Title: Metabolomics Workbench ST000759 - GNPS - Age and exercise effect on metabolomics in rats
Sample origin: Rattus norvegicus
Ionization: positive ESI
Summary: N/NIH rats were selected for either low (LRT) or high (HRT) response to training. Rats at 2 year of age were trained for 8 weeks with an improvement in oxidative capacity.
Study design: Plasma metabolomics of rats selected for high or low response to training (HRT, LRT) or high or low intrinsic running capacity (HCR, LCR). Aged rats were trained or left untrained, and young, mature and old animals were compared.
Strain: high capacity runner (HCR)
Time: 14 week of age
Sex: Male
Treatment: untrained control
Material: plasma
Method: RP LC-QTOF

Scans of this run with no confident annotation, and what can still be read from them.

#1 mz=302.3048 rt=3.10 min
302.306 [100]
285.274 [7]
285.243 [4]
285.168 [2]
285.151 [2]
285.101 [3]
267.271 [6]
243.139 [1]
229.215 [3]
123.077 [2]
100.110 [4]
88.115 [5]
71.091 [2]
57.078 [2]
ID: Best ion formula, uncertain: C18H40NO2+. This scan alone may not settle the call.

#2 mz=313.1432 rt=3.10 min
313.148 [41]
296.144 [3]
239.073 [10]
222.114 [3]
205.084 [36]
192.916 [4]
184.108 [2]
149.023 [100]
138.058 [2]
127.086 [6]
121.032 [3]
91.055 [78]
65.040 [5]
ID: Tentatively Benzyl butyl phthalate, CCCCOC(=O)c1ccccc1C(=O)OCc1ccccc1 or a related isomer (C19H20O4, [M+H]+). Likely class: Benzene and substituted derivatives. This scan alone may not settle the call.
Structure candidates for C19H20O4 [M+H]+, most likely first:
  Benzyl butyl phthalate, CCCCOC(=O)c1ccccc1C(=O)OCc1ccccc1: 0.69
  other: 0.31
Annotated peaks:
  91.055 C7H7+
  149.023 C8H5O3+

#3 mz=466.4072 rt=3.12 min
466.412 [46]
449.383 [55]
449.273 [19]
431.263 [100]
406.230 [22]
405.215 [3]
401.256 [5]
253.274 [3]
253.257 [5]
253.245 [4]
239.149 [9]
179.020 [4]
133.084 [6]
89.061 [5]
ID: C25H56NO6+; most likely C25H52O6 as [M+NH4]+. No structure assigned.

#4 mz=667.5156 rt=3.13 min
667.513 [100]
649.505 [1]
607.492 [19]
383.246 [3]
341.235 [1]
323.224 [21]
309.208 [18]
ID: Tentative formulas, best first: C45H67N2O2+ (100% of fragment height). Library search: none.

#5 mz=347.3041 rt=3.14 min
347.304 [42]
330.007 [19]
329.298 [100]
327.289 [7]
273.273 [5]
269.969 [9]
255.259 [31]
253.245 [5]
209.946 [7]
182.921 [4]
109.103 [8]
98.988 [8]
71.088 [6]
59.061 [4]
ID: Best ion formula, uncertain: C20H41O4+. What was isolated is the M+2 isotope of that ion.

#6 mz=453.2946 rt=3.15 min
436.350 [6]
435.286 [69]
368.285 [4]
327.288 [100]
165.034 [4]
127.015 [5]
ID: C22H46O7P+; most likely C22H45O7P as [M+H]+. No structure assigned. Likely class: Glycerophospholipids.
Structure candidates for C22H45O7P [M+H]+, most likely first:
  CCCCCCCCCCCCCCCCC(=O)OCC(O)COP(=O)(OC)OC (in silico): 0.15
  other: 0.85
Annotated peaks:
  127.015 C2H8O4P+
  327.288 C20H39O3+
  435.286 C22H44O6P+

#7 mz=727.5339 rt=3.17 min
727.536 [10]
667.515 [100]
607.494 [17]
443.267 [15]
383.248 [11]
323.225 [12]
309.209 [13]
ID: Losses from the precursor: C2H4O2 to 667.515. Tentative formulas, best first: C40H76N2O7P+ (100% of fragment height). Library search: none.

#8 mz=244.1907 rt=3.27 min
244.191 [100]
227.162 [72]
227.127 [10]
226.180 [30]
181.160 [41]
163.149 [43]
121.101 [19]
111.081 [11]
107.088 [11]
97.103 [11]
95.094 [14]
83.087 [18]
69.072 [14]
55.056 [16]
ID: The ion is C13H26NO3+. This scan alone may not settle the call.
